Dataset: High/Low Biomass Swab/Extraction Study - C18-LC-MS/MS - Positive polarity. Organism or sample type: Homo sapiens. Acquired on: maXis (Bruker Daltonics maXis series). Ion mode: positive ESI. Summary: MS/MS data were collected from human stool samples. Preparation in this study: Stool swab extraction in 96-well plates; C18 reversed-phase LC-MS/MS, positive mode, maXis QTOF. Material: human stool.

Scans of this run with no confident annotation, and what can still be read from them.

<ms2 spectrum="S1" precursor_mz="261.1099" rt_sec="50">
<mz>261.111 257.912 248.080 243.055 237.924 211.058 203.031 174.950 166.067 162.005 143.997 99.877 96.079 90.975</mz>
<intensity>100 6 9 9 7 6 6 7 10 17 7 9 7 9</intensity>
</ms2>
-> Ion formula probably C13H18NaO4+. This ion alone may not settle the call.

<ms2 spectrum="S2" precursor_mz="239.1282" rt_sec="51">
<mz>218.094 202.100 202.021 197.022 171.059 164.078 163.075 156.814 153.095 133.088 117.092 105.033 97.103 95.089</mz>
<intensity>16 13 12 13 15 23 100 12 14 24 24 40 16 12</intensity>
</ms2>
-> C13H19O4+; most likely C13H18O4 as [M+H]+. No structure assigned.

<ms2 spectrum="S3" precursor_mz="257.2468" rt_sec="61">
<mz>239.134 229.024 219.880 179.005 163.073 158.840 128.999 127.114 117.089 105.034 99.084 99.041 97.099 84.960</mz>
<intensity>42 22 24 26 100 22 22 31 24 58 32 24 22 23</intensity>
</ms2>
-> Ion formula probably C16H33O2+. This scan alone may not settle the call. Much of the strong signal is not assigned to this ion.

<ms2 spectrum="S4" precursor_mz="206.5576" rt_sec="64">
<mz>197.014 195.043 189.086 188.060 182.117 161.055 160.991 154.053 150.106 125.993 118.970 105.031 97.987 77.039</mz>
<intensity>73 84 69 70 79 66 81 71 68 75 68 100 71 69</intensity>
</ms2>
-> No formula scored well. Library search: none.

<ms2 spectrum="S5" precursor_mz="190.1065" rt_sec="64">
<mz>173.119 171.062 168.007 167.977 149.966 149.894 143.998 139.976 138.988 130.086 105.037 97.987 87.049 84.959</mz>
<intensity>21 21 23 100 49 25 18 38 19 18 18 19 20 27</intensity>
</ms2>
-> Ion formula probably C8H16NO4+. This scan alone may not settle the call. Much of the strong signal is not assigned to this ion.

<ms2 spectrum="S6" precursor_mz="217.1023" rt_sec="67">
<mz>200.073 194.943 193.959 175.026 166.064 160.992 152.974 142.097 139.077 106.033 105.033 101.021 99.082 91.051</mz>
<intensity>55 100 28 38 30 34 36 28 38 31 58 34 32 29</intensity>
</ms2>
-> No formula scored well. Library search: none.

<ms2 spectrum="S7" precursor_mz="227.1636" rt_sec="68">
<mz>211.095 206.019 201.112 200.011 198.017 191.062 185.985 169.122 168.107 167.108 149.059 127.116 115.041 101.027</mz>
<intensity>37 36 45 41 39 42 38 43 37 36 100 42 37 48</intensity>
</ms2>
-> Ion formula probably C13H23O3+. This scan alone may not settle the call. Much of the strong signal is not assigned to this ion.

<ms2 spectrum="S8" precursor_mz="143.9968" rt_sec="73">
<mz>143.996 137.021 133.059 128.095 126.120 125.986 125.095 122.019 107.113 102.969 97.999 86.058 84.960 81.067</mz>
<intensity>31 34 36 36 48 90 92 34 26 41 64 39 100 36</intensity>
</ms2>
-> Likely inorganic or metal-containing ion. This scan alone may not settle the call. Confidence 0.63.

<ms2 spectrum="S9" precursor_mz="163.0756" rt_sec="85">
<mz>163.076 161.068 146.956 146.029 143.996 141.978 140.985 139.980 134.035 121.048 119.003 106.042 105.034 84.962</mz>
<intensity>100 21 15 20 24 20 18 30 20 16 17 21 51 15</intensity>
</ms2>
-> Ion formula probably C10H11O2+. Possibly formed in the source.

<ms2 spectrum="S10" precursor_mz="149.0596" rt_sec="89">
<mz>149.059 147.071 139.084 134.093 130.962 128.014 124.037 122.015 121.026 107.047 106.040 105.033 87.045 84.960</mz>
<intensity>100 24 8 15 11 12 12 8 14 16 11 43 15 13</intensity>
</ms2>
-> Ion formula probably C9H9O2+. Possibly formed in the source.

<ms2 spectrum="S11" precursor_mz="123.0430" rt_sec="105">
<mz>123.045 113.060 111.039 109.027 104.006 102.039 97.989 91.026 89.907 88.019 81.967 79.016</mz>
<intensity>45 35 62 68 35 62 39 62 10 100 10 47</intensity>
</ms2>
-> Ion formula probably C7H7O2+. This ion alone may not settle the call. Much of the strong signal is not assigned to this ion.

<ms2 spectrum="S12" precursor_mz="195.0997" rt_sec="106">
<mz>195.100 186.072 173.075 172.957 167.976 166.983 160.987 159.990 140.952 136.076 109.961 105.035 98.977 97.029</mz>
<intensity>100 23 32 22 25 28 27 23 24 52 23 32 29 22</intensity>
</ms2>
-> Ion formula probably C9H16NaO3+. This ion alone may not settle the call. Much of the strong signal is not assigned to this ion.

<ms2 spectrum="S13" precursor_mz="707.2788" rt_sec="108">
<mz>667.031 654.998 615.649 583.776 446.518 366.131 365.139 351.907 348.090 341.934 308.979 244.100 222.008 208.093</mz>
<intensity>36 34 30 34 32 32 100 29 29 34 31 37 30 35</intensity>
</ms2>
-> Ion formula probably C40H44NaO10+. This ion alone may not settle the call. Much of the strong signal is not assigned to this ion.

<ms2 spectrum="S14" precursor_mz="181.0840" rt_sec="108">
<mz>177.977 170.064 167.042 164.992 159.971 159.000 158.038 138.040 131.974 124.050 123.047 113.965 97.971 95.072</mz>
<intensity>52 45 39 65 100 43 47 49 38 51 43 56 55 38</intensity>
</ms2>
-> Composition C8H14NaO3+; not identified further. This ion alone may not settle the call. Much of the strong signal is not assigned to this ion.

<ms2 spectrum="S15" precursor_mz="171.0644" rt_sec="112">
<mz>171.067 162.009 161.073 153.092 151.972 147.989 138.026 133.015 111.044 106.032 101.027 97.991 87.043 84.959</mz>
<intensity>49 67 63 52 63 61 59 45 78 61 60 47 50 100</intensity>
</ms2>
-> Precursor loses C2H4O2 to 111.044. Low-mass fragments fit 87.043 C4H7O2+. No formula scored well. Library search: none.

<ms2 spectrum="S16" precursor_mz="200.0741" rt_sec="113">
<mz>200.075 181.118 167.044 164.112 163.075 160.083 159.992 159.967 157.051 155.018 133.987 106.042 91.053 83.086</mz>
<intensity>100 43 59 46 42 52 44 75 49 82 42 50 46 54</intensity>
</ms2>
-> Ion formula probably C9H14NO2S+. This scan alone may not settle the call. Much of the strong signal is not assigned to this ion.

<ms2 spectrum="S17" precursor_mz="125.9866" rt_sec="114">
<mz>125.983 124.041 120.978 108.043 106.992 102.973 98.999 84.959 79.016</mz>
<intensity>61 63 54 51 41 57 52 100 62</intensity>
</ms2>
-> Reads as calcium adduct ion (CaC3H4NO2+). This scan alone may not settle the call. Confidence 0.69.

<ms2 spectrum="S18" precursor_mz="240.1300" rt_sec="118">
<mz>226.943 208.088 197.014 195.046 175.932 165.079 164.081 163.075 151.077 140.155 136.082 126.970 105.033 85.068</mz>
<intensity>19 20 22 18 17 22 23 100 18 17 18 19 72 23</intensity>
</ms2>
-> No formula scored well. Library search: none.

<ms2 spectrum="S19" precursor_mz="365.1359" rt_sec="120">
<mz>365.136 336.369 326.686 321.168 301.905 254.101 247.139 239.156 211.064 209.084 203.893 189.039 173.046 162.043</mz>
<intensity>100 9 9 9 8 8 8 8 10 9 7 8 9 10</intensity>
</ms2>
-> Ion formula probably C20H22NaO5+. This ion alone may not settle the call.

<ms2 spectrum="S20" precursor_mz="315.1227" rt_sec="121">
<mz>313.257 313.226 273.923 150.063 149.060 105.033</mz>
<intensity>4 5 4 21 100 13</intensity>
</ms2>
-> Tentatively Diethylene glycol dibenzoate, O=C(OCCOCCOC(=O)c1ccccc1)c1ccccc1 (C18H18O5, [M+H]+). This scan alone may not settle the call. Confidence 0.59.
Assigned peaks: 149.060 C9H9O2+; 105.033 C7H5O+
Possible structures for C18H18O5 [M+H]+ (probability): Diethylene glycol dibenzoate, O=C(OCCOCCOC(=O)c1ccccc1)c1ccccc1 59%; not listed 41%

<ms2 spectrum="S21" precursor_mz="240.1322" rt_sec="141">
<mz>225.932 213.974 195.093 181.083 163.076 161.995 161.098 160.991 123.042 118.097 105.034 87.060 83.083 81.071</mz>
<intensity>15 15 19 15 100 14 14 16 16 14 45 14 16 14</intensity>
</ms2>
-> Ion formula probably C13H19O4+. The selected precursor is its M+1 isotope peak.

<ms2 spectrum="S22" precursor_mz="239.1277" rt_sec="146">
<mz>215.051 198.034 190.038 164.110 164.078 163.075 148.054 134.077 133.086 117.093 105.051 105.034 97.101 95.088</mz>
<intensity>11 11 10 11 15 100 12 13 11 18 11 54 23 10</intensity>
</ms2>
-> C13H19O4+; most likely C13H18O4 as [M+H]+. No structure assigned. Confidence 0.89.
Assigned peaks: 163.075 C10H11O2+; 133.086 C6H13O3+; 117.093 C6H13O2+; 105.034 C7H5O+; 97.101 C7H13+
Possible structures for C13H18O4 [M+H]+ (probability): 1-(2-hydroxypropoxy)propan-2-yl benzoate, CC(O)COCC(C)OC(=O)c1ccccc1 38%; 1-(1-hydroxypropan-2-yloxy)propan-2-yl benzoate, CC(CO)OCC(C)OC(=O)c1ccccc1 9%; not listed 53%

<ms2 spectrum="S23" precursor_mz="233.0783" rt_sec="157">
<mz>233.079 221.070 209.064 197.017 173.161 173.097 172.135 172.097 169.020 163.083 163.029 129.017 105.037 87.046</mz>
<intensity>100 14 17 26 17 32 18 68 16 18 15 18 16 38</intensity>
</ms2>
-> Ion formula probably C11H14NaO4+. This ion alone may not settle the call. Much of the strong signal is not assigned to this ion.

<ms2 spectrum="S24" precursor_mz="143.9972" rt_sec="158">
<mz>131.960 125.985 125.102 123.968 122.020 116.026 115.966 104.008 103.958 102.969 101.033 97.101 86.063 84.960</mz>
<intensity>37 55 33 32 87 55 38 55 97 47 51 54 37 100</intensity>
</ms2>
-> Precursor loses C2H4 to 115.966. No formula scored well. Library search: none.

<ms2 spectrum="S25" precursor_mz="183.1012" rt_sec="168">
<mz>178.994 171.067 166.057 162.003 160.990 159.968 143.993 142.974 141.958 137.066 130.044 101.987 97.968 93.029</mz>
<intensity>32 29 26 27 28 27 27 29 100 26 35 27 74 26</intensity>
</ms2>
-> Ion formula probably C10H15O3+. This scan alone may not settle the call. Much of the strong signal is not assigned to this ion.

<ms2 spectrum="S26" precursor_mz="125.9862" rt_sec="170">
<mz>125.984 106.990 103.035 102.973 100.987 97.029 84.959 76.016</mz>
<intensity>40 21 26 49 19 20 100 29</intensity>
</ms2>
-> Reads as calcium adduct ion (CaC3H4NO2+). This scan alone may not settle the call. Confidence 0.71.

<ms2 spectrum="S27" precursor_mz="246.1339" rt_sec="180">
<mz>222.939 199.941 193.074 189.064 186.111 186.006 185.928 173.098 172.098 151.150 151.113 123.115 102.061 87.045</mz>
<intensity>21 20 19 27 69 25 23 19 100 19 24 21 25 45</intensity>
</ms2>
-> Ion formula probably C11H20NO5+.

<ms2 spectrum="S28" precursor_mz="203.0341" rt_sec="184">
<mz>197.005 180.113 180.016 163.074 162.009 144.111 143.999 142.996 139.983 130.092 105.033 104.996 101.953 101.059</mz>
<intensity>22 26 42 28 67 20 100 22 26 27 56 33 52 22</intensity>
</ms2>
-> No formula scored well. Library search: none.

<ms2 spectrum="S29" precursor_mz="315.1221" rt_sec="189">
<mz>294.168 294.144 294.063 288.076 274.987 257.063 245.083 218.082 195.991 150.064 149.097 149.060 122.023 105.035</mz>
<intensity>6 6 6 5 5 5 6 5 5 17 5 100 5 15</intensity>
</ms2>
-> Tentatively Diethylene glycol dibenzoate, O=C(OCCOCCOC(=O)c1ccccc1)c1ccccc1 or a related isomer (C18H18O5, [M+H]+). Confidence 0.57.
Assigned peaks: 245.083 C14H13O4+; 149.097 C10H13O+; 149.060 C9H9O2+; 105.035 C7H5O+
Possible structures for C18H18O5 [M+H]+ (probability): Diethylene glycol dibenzoate, O=C(OCCOCCOC(=O)c1ccccc1)c1ccccc1 43%; not listed 57%
